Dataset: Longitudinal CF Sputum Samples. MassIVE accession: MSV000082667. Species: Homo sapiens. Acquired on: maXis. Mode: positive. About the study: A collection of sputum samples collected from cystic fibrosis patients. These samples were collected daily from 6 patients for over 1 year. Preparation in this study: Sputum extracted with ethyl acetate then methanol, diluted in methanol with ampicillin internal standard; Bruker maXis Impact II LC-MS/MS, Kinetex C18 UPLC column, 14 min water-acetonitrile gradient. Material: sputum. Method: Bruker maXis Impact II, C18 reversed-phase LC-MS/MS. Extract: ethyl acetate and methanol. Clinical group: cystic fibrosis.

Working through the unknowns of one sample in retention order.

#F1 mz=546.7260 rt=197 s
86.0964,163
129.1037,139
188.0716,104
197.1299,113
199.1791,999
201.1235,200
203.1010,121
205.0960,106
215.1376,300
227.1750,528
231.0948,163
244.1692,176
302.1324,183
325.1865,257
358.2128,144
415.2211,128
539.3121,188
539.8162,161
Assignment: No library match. No confident formula. Small ions: 86.0964 C5H12N+.

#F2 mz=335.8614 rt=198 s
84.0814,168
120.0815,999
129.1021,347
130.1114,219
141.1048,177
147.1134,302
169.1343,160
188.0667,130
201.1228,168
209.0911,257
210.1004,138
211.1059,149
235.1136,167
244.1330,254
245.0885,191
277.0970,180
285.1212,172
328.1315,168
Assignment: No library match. No confident formula. Small ions: 129.1021 C6H13N2O+.

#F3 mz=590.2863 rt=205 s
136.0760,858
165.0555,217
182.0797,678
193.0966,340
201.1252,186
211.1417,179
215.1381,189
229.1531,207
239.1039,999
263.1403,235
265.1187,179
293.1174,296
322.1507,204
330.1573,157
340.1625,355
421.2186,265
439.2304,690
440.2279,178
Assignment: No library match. No confident formula. Small ions: 136.0760 C8H10NO+.

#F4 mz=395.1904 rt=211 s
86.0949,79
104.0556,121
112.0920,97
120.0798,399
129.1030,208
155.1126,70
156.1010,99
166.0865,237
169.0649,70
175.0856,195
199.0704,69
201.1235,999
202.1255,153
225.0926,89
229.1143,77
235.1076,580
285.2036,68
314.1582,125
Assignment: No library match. No confident formula. Small ions: 166.0865 C9H12NO2+.

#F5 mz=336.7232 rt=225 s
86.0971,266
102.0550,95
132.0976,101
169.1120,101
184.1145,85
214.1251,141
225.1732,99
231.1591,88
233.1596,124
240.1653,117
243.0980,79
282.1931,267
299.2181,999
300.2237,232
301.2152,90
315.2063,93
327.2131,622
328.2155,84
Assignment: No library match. No confident formula. Small ions: 102.0550 C4H8NO2+.

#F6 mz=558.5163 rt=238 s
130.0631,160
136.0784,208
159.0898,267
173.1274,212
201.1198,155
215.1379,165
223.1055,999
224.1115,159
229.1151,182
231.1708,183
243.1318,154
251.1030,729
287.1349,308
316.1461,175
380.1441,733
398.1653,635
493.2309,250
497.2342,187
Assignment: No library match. No confident formula.

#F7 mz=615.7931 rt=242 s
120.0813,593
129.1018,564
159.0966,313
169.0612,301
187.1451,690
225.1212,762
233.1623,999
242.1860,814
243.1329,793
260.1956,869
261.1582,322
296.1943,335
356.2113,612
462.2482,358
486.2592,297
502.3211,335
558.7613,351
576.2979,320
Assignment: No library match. No confident formula. Small ions: 169.0612 C7H9N2O3+, 129.1018 C6H13N2O+.

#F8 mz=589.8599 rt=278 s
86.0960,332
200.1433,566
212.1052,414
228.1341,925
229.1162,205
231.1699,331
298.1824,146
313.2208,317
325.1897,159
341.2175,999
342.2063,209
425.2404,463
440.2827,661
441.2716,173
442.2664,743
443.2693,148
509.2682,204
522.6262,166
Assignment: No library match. No confident formula. Small ions: 86.0960 C5H12N+.

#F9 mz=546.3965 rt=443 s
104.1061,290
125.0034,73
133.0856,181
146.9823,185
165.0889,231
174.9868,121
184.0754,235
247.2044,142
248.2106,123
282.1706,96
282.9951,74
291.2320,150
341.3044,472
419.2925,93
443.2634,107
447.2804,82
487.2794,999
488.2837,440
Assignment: The ion is C29H56NO8+. This scan alone may not settle the call. Some main peaks are unassigned, so the spectrum may be mixed.

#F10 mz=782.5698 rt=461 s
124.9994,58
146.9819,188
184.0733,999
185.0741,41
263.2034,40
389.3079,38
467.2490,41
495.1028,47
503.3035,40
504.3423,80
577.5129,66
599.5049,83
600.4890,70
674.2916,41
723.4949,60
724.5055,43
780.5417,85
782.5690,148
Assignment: Ion formula probably C44H81NO8P+. Class: Glycerophospholipids.
Peak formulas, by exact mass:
- 124.9994 C2H6O4P+
- 723.4949 C41H72O8P+ loss of C3H9N
- 782.5690 precursor

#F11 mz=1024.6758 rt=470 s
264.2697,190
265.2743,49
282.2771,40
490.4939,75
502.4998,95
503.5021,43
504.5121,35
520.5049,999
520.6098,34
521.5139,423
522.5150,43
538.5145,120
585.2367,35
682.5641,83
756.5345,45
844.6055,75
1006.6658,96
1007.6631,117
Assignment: The ion is C52H98NO18+. Some main peaks are unassigned, so the spectrum may be mixed.

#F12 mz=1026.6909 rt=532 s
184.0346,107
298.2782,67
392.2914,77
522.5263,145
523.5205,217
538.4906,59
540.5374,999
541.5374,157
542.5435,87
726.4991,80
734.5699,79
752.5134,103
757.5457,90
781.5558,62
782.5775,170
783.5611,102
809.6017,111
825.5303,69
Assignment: Ion formula probably C52H100NO18+. Some main peaks are unassigned, so the spectrum may be mixed.

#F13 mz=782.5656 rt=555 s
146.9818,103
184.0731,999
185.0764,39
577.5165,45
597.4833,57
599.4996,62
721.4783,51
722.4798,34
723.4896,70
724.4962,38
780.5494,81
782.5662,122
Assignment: Ion formula probably C42H82NNaO8P+. Class: Glycerophospholipids.
Peak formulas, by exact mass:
- 146.9818 C2H5NaO4P+
- 577.5165 C35H70NaO4+
- 599.4996 C37H68NaO4+ loss of C5H14NO4P
- 782.5662 precursor

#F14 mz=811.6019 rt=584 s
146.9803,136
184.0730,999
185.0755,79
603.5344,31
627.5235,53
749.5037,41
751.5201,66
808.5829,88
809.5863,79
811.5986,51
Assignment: Probably PC 38:4, C46H84NO8P, as [M+H]+. What was isolated is the M+1 isotope of that ion.

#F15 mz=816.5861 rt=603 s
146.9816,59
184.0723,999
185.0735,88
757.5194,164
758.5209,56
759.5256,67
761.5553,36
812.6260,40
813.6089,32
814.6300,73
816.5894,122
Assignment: Ion formula probably C46H84NNaO7P+. Class: Glycerophospholipids.
Peak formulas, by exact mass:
- 146.9816 C2H5NaO4P+
- 816.5894 precursor

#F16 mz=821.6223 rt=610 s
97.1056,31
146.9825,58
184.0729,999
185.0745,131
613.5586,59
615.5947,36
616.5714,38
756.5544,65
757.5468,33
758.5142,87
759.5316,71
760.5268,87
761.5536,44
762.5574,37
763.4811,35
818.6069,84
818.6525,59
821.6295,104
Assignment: Probably PC O-40:6, C48H86NO7P, as [M+H]+. What was isolated is the M+1 isotope of that ion.

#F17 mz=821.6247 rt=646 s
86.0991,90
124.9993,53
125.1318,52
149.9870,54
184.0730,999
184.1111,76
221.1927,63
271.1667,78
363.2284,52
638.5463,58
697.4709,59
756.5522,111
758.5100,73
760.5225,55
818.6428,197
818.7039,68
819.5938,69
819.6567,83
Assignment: Tentatively the lipid PC O-40:6 (C48H86NO7P, [M+H]+). What was isolated is the M+1 isotope of that ion.

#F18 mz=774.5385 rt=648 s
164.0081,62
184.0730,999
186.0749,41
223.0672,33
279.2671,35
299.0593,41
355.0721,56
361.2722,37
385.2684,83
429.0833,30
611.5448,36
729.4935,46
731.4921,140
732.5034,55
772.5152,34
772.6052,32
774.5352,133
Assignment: Ion formula probably C45H77NO7P+. Class: Glycerophospholipids. This scan alone may not settle the call.
Peak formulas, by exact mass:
- 355.0721 C19H16O5P+
- 774.5352 precursor

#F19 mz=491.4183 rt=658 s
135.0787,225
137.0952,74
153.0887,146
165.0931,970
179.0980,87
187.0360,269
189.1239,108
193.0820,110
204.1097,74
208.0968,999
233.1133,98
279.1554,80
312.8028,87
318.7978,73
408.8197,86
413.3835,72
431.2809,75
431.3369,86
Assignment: Ion formula probably C30H55N2O3+. This scan alone may not settle the call. Some main peaks are unassigned, so the spectrum may be mixed.

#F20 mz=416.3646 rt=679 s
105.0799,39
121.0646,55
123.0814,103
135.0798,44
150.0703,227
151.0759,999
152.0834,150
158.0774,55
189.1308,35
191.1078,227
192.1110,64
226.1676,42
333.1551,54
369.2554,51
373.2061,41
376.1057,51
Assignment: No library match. Formula candidates: C24H51NO2P+, score 0.12. Small ions: 121.0646 C8H9O+.

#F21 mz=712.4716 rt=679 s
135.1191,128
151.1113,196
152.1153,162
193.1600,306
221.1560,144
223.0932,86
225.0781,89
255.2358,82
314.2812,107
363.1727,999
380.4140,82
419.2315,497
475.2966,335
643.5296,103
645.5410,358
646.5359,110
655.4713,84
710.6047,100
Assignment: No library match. No confident formula. Small ions: 151.1113 C10H15O+.

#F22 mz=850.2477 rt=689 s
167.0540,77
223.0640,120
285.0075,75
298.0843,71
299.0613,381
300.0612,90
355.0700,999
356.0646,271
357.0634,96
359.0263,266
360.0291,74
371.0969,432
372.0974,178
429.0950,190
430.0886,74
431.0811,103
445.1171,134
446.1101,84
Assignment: Reads as siloxane background ion.

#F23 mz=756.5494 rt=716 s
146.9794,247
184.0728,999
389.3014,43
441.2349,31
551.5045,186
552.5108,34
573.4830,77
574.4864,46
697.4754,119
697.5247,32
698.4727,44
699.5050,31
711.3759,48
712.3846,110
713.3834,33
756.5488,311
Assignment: Probably PC 34:3, C42H78NO8P, as [M+H]+. This scan alone may not settle the call.
Peak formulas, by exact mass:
- 551.5045 C35H67O4+
- 698.4727 C38H69NO8P+ loss of C4H10
- 756.5488 precursor

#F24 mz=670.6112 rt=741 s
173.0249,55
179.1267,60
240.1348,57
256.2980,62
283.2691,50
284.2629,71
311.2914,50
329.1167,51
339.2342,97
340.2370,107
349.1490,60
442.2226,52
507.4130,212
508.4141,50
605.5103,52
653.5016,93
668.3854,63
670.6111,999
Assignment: The ion is C42H81NNaO3+. This ion alone may not settle the call.

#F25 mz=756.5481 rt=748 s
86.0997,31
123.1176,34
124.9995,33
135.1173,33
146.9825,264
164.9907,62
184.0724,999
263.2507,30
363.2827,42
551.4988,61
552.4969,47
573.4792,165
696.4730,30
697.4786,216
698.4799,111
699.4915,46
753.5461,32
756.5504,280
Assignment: Ion formula probably C40H80NNaO8P+. This scan alone may not settle the call.
Peak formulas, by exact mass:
- 146.9825 C2H5NaO4P+
- 551.4988 C33H68NaO4+
- 697.4786 C37H71NaO8P+ loss of C3H9N
- 699.4915 C37H73NaO8P+ loss of C3H7N
- 756.5504 precursor
